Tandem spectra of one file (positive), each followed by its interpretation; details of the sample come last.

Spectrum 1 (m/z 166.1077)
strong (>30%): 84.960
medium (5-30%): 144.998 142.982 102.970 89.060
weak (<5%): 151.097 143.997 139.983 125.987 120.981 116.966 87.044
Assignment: Likely formula C6H12O4 ([M+NH4]+, ion C6H16NO4+). Much of the strong signal is not assigned to this ion. Retention time: 77 s.

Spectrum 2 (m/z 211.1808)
strong (>30%): 211.181 [C12H23N2O+ (precursor)] 112.076 [C6H10NO+] 86.096 [C5H12N+]
medium (5-30%): 209.193 195.123 167.154 [C10H19N2+] 153.017 149.060 133.086 119.086 [C9H11+] 111.080 [C7H11O+] 109.101 [C8H13+] 107.086 [C8H11+] 105.034 [C7H5O+] 96.081 [C6H10N+] 95.085 [C7H11+] 91.889 89.060 88.953 88.076 [C4H10NO+] 87.100 87.080 [C5H11O+] 87.044 83.086 [C6H11+] 81.070 [C6H9+] 80.948 69.070 [C5H9+] 57.070 [C4H9+]
Assignment: Likely formula C12H22N2O ([M+H]+, ion C12H23N2O+). Retention time: 303 s.
Possible structures for C12H22N2O [M+H]+ (probability): N-cyclohexylpiperidine-1-carboxamide, O=C(NC1CCCCC1)N1CCCCC1, p=0.13; something else, p=0.87

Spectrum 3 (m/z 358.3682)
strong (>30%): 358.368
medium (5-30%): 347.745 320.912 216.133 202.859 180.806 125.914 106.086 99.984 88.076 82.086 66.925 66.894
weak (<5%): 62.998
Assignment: Ion formula probably C22H48NO2+. Retention time: 374 s.

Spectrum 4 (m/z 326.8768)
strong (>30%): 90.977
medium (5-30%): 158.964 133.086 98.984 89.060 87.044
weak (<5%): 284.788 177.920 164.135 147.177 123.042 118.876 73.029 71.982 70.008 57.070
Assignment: Likely inorganic or metal-containing ion. Retention time: 470 s.

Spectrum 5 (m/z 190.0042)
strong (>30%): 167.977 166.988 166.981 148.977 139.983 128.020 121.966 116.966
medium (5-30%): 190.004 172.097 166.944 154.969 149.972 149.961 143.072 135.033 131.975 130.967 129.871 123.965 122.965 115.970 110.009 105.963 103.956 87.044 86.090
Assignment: Likely inorganic or metal-containing ion. Retention time: 553 s.

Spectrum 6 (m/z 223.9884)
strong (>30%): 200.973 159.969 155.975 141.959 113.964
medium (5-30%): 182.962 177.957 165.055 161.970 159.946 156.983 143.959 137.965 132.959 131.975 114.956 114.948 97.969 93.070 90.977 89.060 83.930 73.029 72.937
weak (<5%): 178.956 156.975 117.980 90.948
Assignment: Likely inorganic or metal-containing ion. Retention time: 555 s.

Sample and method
Mass spectrometer: Q Exactive
Study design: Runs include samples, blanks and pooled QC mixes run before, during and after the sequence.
Study: Laboratory UC Berkeley Metabolomics
Accession: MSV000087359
